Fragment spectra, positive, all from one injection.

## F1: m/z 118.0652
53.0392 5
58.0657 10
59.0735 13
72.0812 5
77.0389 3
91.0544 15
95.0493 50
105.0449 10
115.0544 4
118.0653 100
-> Ion formula C8H8N+; adduct and structure open. Observed at 208 s.

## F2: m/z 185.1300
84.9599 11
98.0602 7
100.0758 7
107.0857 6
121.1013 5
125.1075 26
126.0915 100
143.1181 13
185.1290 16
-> Small ions: 143.1181 C7H15N2O+, 126.0915 C7H12NO+, 125.1075 C7H13N2+, 107.0857 C8H11+, 100.0758 C5H10NO+, 98.0602 C5H8NO+. Observed at 245 s.

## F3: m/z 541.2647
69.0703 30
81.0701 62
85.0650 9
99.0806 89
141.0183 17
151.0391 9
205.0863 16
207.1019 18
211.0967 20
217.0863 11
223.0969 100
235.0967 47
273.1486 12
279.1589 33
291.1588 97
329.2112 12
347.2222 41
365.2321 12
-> Best ion formula, uncertain: C27H41O11+. (p = 0.74). Observed at 261 s.
Annotated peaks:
  m/z 365.2321 C21H33O5+
  m/z 347.2222 C21H31O4+
  m/z 329.2112 C21H29O3+
  m/z 291.1588 C17H23O4+
  m/z 279.1589 C16H23O4+
  m/z 273.1486 C17H21O3+
  m/z 235.0967 C13H15O4+
  m/z 223.0969 C12H15O4+
  m/z 217.0863 C13H13O3+
  m/z 211.0967 C11H15O4+
  m/z 207.1019 C12H15O3+
  m/z 205.0863 C12H13O3+
  m/z 151.0391 C8H7O3+
  m/z 141.0183 C6H5O4+
  m/z 99.0806 C6H11O+
  m/z 85.0650 C5H9O+
  m/z 81.0701 C6H9+
  m/z 69.0703 C5H9+

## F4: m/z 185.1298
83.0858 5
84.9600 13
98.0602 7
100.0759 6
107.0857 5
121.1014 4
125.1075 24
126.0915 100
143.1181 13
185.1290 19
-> Likely formula C9H16N2O2 ([M+H]+, ion C9H17N2O2+). (p = 0.80). Observed at 256 s.
Structure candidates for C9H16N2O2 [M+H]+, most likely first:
  N-[3-(2-oxopyrrolidin-1-yl)propyl]acetamide, CC(=O)NCCCN1CCCC1=O (0.35)
  not listed (0.65)
Annotated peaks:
  m/z 185.1290 C9H17N2O2+ precursor
  m/z 143.1181 C7H15N2O+
  m/z 126.0915 C7H12NO+
  m/z 125.1075 C7H13N2+
  m/z 107.0857 C8H11+
  m/z 100.0759 C5H10NO+
  m/z 98.0602 C5H8NO+
  m/z 83.0858 C6H11+

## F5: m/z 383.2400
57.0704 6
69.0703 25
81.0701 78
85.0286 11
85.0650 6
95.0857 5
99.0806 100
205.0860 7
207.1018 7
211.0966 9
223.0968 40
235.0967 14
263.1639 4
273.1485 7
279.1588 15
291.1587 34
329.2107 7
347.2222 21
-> Small ions: 99.0806 C6H11O+, 85.0650 C5H9O+, 85.0286 C4H5O2+, 81.0701 C6H9+, 69.0703 C5H9+, 57.0704 C4H9+. Observed at 251 s.

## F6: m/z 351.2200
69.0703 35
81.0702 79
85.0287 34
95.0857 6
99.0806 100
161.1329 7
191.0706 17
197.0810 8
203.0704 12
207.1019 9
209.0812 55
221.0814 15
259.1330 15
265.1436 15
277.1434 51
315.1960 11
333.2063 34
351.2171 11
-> Small ions: 161.1329 C12H17+, 99.0806 C6H11O+, 95.0857 C7H11+, 85.0287 C4H5O2+, 81.0702 C6H9+, 69.0703 C5H9+. Observed at 242 s.

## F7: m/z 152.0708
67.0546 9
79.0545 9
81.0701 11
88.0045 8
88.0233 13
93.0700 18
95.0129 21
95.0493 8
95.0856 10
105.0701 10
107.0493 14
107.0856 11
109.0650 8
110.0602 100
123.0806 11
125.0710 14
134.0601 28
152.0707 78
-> Likely formula C8H9NO2 ([M+H]+, ion C8H10NO2+). (p = 0.74). Observed at 260 s.
Structure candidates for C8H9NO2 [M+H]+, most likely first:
  Acetaminophen, CC(=O)Nc1ccc(O)cc1 (0.19)
  1,2,3,6-Tetrahydrophthalimide, O=C1NC(=O)C2CC=CCC12 (0.11)
  2-Acetamidophenol, CC(=O)Nc1ccccc1O (0.05)
  not listed (0.65)
Annotated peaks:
  m/z 152.0707 C8H10NO2+ precursor
  m/z 134.0601 C8H8NO+
  m/z 110.0602 C6H8NO+
  m/z 109.0650 C7H9O+
  m/z 107.0493 C7H7O+
  m/z 95.0493 C6H7O+
  m/z 95.0129 C5H3O2+
  m/z 93.0700 C7H9+
  m/z 81.0701 C6H9+
  m/z 79.0545 C6H7+
  m/z 67.0546 C5H7+

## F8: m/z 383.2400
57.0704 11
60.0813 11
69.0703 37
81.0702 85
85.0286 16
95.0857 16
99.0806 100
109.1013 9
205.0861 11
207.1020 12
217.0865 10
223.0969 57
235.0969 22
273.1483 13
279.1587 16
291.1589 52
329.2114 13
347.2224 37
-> Small ions: 109.1013 C8H13+, 99.0806 C6H11O+, 95.0857 C7H11+, 85.0286 C4H5O2+, 81.0702 C6H9+, 69.0703 C5H9+, 60.0813 C3H10N+, 57.0704 C4H9+. Often a marker: 85.0286 (the acylcarnitine marker); isomers are possible. Observed at 263 s.

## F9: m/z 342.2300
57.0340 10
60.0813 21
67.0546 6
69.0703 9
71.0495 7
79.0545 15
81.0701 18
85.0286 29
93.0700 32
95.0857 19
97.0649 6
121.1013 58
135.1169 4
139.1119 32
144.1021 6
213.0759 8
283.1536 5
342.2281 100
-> Small ions: 139.1119 C9H15O+, 135.1169 C10H15+, 121.1013 C9H13+, 97.0649 C6H9O+, 95.0857 C7H11+, 93.0700 C7H9+, 85.0286 C4H5O2+, 81.0701 C6H9+, 79.0545 C6H7+, 71.0495 C4H7O+, 69.0703 C5H9+, 67.0546 C5H7+, 60.0813 C3H10N+, 57.0340 C3H5O+. Often a marker: 85.0286 (the acylcarnitine marker); isomers are possible. Observed at 189 s.

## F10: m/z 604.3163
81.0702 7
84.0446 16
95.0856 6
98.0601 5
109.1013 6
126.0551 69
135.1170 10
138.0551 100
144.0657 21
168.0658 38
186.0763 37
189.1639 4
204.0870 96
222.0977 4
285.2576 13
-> Small ions: 168.0658 C8H10NO3+, 144.0657 C6H10NO3+, 138.0551 C7H8NO2+, 135.1170 C10H15+, 126.0551 C6H8NO2+, 109.1013 C8H13+, 95.0856 C7H11+, 84.0446 C4H6NO+, 81.0702 C6H9+. Often a marker: 84.0446 (glutamate or glutamine fragment); isomers are possible. Tentative formulas, best first: C29H50NO10S+ 0.44. Observed at 197 s.

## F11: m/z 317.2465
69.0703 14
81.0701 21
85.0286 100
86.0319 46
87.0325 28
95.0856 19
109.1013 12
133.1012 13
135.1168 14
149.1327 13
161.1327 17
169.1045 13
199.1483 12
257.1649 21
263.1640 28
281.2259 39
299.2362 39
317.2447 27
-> [M+H]+ of C21H32O2; best candidate, uncertain: pregnenolone, CC(=O)C1CCC2C3CC=C4CC(O)CCC4(C)C3CCC12C. (p = 0.54). Observed at 221 s.
Structure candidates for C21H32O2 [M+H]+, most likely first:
  pregnenolone, CC(=O)C1CCC2C3CC=C4CC(O)CCC4(C)C3CCC12C (0.54)
  not listed (0.46)
Annotated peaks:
  m/z 317.2447 C21H33O2+ precursor
  m/z 299.2362 C21H31O+
  m/z 281.2259 C21H29+
  m/z 199.1483 C15H19+
  m/z 161.1327 C12H17+
  m/z 149.1327 C11H17+
  m/z 135.1168 C10H15+
  m/z 133.1012 C10H13+
  m/z 109.1013 C8H13+
  m/z 95.0856 C7H11+
  m/z 85.0286 C4H5O2+
  m/z 81.0701 C6H9+
  m/z 69.0703 C5H9+

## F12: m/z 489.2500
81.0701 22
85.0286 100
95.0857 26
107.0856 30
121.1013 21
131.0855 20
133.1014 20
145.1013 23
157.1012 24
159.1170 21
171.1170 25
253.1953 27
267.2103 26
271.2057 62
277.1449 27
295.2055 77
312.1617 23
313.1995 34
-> Ion formula C27H37O8+; adduct and structure open. This scan alone may not settle the call. (p = 0.95). Observed at 192 s.
Structure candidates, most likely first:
  CC12CC(=O)C3C(CCC4CC(O)CCC43C)C1CCC2C(=O)COC1OC(C(=O)O)C(O)C(O)C1O as [M+H-2H2O]+ (0.11)
  C#CC1(OC2OC(C(=O)O)C(O)C(O)C2O)CCC2C3CCC4=CC(=O)CCC4C3CCC21CC as [M+H]+ (0.03)
  CC12CC(=O)C3C(CCC4CC(OC5OC(C(=O)O)C(O)C(O)C5O)CCC43C)C1CCC2C(=O)CO as [M+H-2H2O]+ (0.03)
  not listed (0.83)
Annotated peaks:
  m/z 295.2055 C21H27O+
  m/z 277.1449 C16H21O4+
  m/z 271.2057 C19H27O+
  m/z 267.2103 C20H27+
  m/z 253.1953 C19H25+
  m/z 171.1170 C13H15+
  m/z 159.1170 C12H15+
  m/z 157.1012 C12H13+
  m/z 145.1013 C11H13+
  m/z 133.1014 C10H13+
  m/z 131.0855 C10H11+
  m/z 121.1013 C9H13+
  m/z 107.0856 C8H11+
  m/z 95.0857 C7H11+
  m/z 85.0286 C4H5O2+
  m/z 81.0701 C6H9+

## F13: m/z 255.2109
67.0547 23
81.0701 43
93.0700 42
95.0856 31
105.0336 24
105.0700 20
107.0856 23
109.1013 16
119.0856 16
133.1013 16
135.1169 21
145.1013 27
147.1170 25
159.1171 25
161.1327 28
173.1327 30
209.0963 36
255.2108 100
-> Best ion formula, uncertain: C19H27+. (p = 0.74). Observed at 216 s.
Structure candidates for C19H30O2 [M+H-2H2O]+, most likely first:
  CC12C=CCC1C1C(O)CC3CC(O)CCC3(C)C1CC2 (0.08)
  CC12CCC3C(CCC4CC(O)CCC43C)C1C=CC2O (in silico) (0.03)
  not listed (0.89)
Annotated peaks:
  m/z 255.2108 C19H27+ precursor
  m/z 173.1327 C13H17+
  m/z 161.1327 C12H17+
  m/z 159.1171 C12H15+
  m/z 147.1170 C11H15+
  m/z 145.1013 C11H13+
  m/z 135.1169 C10H15+
  m/z 133.1013 C10H13+
  m/z 119.0856 C9H11+
  m/z 109.1013 C8H13+
  m/z 107.0856 C8H11+
  m/z 105.0700 C8H9+
  m/z 95.0856 C7H11+
  m/z 93.0700 C7H9+
  m/z 81.0701 C6H9+
  m/z 67.0547 C5H7+

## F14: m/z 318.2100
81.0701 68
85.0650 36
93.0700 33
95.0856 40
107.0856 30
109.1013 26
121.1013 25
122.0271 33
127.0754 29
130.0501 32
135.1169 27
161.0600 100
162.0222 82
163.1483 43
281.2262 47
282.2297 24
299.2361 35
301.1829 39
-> Best ion formula, uncertain: C16H32NO3S+. (p = 0.76). Observed at 210 s.
Annotated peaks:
  m/z 301.1829 C16H29O3S+
  m/z 163.1483 C12H19+
  m/z 162.0222 C5H8NO3S+
  m/z 135.1169 C10H15+
  m/z 130.0501 C5H8NO3+
  m/z 127.0754 C7H11O2+
  m/z 122.0271 C3H8NO2S+
  m/z 121.1013 C9H13+
  m/z 109.1013 C8H13+
  m/z 107.0856 C8H11+
  m/z 95.0856 C7H11+
  m/z 93.0700 C7H9+
  m/z 85.0650 C5H9O+
  m/z 81.0701 C6H9+

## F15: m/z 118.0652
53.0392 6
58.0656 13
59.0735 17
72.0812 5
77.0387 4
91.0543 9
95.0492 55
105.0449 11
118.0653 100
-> Best ion formula, uncertain: C8H8N+. Observed at 218 s.

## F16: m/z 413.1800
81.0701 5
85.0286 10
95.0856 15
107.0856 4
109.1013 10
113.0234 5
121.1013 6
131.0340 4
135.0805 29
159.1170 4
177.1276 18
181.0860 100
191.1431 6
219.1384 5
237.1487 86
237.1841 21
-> Mass differences fit C6H8O6 to 237.1487. Tentative formulas, best first: C20H29O9+ 0.79. Top candidate: [M+H]+ of C20H28O9. If C20H29O9+: fragment formulas: 237.1841 C15H25O2+, 237.1487 C14H21O3+, 219.1384 C14H19O2+, 191.1431 C13H19O+, 181.0860 C10H13O3+, 177.1276 C12H17O+, 159.1170 C12H15+, 135.0805 C9H11O+, 131.0340 C5H7O4+, 121.1013 C9H13+, 113.0234 C5H5O3+, 109.1013 C8H13+, 107.0856 C8H11+, 95.0856 C7H11+, 85.0286 C4H5O2+, 81.0701 C6H9+. Observed at 205 s.

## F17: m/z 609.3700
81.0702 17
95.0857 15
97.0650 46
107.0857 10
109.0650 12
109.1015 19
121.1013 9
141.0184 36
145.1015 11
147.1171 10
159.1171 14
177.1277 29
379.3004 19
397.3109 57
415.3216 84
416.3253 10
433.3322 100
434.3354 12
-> Small ions: 159.1171 C12H15+, 147.1171 C11H15+, 145.1015 C11H13+, 121.1013 C9H13+, 109.1015 C8H13+, 109.0650 C7H9O+, 107.0857 C8H11+, 97.0650 C6H9O+, 95.0857 C7H11+, 81.0702 C6H9+. Tentative formulas, best first: C39H49N2O4+ 0.10. Observed at 241 s.

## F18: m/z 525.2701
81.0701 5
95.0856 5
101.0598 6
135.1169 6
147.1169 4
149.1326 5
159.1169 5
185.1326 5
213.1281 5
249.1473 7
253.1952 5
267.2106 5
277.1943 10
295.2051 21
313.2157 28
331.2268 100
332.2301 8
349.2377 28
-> Likely formula C27H40O10 ([M+H]+, ion C27H41O10+). (p = 0.76). Observed at 206 s.
Structure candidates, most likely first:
  CC12CC(=O)C3C(CCC4CC(OC5OC(C(=O)O)C(O)C(O)C5O)CCC43C)C1CCC2C(=O)CO as [M+H]+ (0.25)
  CC12CC(=O)C3C(CCC4CC(O)CCC43C)C1CCC2C(=O)COC1OC(C(=O)O)C(O)C(O)C1O as [M+H]+ (0.09)
  Cortolone-3-glucuronide, CC12CC(OC3OC(C(=O)O)C(O)C(O)C3O)CCC1CCC1C2C(=O)CC2(C)C1CCC2(O)C(O)CO as [M+H-H2O]+ (0.05)
  not listed (0.61)
Annotated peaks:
  m/z 349.2377 C21H33O4+
  m/z 331.2268 C21H31O3+
  m/z 313.2157 C21H29O2+
  m/z 295.2051 C21H27O+
  m/z 277.1943 C21H25+
  m/z 267.2106 C20H27+
  m/z 253.1952 C19H25+
  m/z 213.1281 C15H17O+
  m/z 185.1326 C14H17+
  m/z 159.1169 C12H15+
  m/z 149.1326 C11H17+
  m/z 147.1169 C11H15+
  m/z 135.1169 C10H15+
  m/z 101.0598 C5H9O2+
  m/z 95.0856 C7H11+
  m/z 81.0701 C6H9+

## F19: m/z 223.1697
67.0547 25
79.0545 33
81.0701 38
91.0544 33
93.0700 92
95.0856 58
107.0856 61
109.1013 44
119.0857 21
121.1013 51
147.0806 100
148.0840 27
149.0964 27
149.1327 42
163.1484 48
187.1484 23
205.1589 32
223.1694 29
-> Ion formula C14H23O2+; adduct and structure open. (p = 1.00). Observed at 207 s.
Annotated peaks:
  m/z 223.1694 C14H23O2+ precursor
  m/z 205.1589 C14H21O+
  m/z 187.1484 C14H19+
  m/z 163.1484 C12H19+
  m/z 149.1327 C11H17+
  m/z 149.0964 C10H13O+
  m/z 121.1013 C9H13+
  m/z 119.0857 C9H11+
  m/z 109.1013 C8H13+
  m/z 107.0856 C8H11+
  m/z 95.0856 C7H11+
  m/z 93.0700 C7H9+
  m/z 91.0544 C7H7+
  m/z 81.0701 C6H9+
  m/z 79.0545 C6H7+
  m/z 67.0547 C5H7+

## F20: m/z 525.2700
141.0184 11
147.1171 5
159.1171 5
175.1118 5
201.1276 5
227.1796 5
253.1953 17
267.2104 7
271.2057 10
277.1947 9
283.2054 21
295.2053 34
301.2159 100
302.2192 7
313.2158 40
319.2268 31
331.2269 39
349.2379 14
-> Likely formula C27H40O10 ([M+H]+, ion C27H41O10+). (p = 0.79). Observed at 190 s.
Structure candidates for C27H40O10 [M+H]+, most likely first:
  CC12CC(=O)C3C(CCC4CC(O)CCC43C)C1CCC2C(=O)COC1OC(C(=O)O)C(O)C(O)C1O (0.08)
  CC12CC(=O)C3C(CCC4CC(OC5OC(C(=O)O)C(O)C(O)C5O)CCC43C)C1CCC2C(=O)CO (0.07)
  CC12CCC(=O)CC1CCC1C2CCC2(C)C1CCC2(O)C(=O)COC1OC(C(=O)O)C(O)C(O)C1O (in silico) (0.03)
  not listed (0.82)
Annotated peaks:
  m/z 349.2379 C21H33O4+
  m/z 331.2269 C21H31O3+
  m/z 319.2268 C20H31O3+
  m/z 313.2158 C21H29O2+
  m/z 301.2159 C20H29O2+
  m/z 295.2053 C21H27O+
  m/z 283.2054 C20H27O+
  m/z 277.1947 C21H25+
  m/z 271.2057 C19H27O+
  m/z 267.2104 C20H27+
  m/z 253.1953 C19H25+
  m/z 227.1796 C17H23+
  m/z 201.1276 C14H17O+
  m/z 175.1118 C12H15O+
  m/z 159.1171 C12H15+
  m/z 147.1171 C11H15+
  m/z 141.0184 C6H5O4+

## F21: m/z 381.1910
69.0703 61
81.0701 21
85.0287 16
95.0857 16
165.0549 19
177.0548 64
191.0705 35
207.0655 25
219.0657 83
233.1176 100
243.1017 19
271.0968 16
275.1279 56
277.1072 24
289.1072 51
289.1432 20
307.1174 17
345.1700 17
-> Likely formula C20H28O7 ([M+H]+, ion C20H29O7+). (p = 0.77). Observed at 244 s.
Structure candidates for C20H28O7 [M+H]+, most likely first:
  CC(C)=CCC1(O)C(=O)C(C(=O)C(C)C)=C(O)C1(O)C(=O)C=CC(C)(C)O (0.41)
  CC(C)=CC1C(=O)C2(O)C(O)=C(C(=O)C(C)C)C(=O)C2(O)CC1C(C)(C)O (0.03)
  not listed (0.56)
Annotated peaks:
  m/z 345.1700 C20H25O5+
  m/z 307.1174 C16H19O6+
  m/z 289.1432 C17H21O4+
  m/z 277.1072 C15H17O5+
  m/z 275.1279 C16H19O4+
  m/z 233.1176 C14H17O3+
  m/z 219.0657 C12H11O4+
  m/z 207.0655 C11H11O4+
  m/z 191.0705 C11H11O3+
  m/z 177.0548 C10H9O3+
  m/z 165.0549 C9H9O3+
  m/z 95.0857 C7H11+
  m/z 85.0287 C4H5O2+
  m/z 81.0701 C6H9+
  m/z 69.0703 C5H9+

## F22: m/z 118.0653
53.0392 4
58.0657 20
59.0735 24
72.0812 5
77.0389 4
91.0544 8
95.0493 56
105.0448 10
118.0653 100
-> Ion formula C8H8N+; adduct and structure open. Observed at 250 s.

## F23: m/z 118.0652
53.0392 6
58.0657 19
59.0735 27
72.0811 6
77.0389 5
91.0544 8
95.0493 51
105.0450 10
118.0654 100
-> Ion formula C8H8N+; adduct and structure open. Observed at 240 s.

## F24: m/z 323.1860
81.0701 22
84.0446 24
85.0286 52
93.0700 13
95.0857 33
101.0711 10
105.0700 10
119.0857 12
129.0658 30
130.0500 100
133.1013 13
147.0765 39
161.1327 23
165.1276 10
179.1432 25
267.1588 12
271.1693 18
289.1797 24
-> Best ion formula, uncertain: C18H27O5+. This scan alone may not settle the call. Observed at 237 s.

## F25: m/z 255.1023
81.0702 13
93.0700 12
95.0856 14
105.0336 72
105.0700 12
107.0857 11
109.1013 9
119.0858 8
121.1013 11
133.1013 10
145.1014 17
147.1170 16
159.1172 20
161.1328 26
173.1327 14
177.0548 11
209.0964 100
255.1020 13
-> [M+H]+ of C16H14O3; best candidate, uncertain: Ketoprofen, CC(C(=O)O)c1cccc(C(=O)c2ccccc2)c1. Likely class: Benzene and substituted derivatives. (p = 0.69). Observed at 255 s.
Structure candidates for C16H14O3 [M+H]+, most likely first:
  Ketoprofen, CC(C(=O)O)c1cccc(C(=O)c2ccccc2)c1 (0.69)
  not listed (0.31)
Annotated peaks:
  m/z 255.1020 C16H15O3+ precursor
  m/z 209.0964 C15H13O+
  m/z 177.0548 C10H9O3+
  m/z 119.0858 C9H11+
  m/z 107.0857 C8H11+
  m/z 105.0700 C8H9+
  m/z 105.0336 C7H5O+
  m/z 93.0700 C7H9+
  m/z 81.0702 C6H9+

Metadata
Sample origin: Homo sapiens
Acquired on: Q Exactive
Study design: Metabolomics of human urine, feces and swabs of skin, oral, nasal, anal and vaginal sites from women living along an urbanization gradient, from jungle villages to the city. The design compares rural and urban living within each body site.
This injection: extract: methanol; clinical group: healthy; material: urine; method: C18 positive ESI, Q Exactive
Dataset: Amerindians UrbanizationGradient
MassIVE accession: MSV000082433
